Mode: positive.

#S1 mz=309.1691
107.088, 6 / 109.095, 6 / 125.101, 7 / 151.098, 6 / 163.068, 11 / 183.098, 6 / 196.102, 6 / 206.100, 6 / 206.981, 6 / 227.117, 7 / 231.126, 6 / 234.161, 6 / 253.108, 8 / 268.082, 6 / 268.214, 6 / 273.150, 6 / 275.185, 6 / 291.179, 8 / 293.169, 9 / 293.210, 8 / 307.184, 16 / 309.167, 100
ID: Ion formula probably C17H25O5+. The call may need more than this one scan. Retention time: 3.5 min.

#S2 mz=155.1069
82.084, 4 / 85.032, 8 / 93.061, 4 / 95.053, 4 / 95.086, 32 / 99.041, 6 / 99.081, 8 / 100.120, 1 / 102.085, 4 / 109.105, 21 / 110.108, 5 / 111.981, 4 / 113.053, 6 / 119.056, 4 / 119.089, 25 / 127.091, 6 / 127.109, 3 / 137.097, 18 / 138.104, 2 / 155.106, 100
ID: The ion is C9H15O2+. A better scan would help confirm this. Retention time: 3.7 min.

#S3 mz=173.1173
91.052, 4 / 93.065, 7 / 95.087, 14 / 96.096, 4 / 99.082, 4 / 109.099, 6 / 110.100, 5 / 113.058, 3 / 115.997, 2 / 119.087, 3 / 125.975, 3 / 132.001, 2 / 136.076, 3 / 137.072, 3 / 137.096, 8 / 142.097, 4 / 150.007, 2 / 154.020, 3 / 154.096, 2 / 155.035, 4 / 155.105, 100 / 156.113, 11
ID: The ion is C9H17O3+. A better scan would help confirm this. Retention time: 3.7 min.

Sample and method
Organism or sample type: Homo sapiens
Mass spectrometer: maXis
Study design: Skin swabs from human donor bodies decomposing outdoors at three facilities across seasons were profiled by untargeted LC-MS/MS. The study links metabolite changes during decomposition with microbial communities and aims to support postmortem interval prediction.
Run details: extract: 80% methanol; clinical group: deceased; treatment: decomposition of donor body outdoors; method: reverse phase C18, positive ESI, maXis II; material: skin swab
Project: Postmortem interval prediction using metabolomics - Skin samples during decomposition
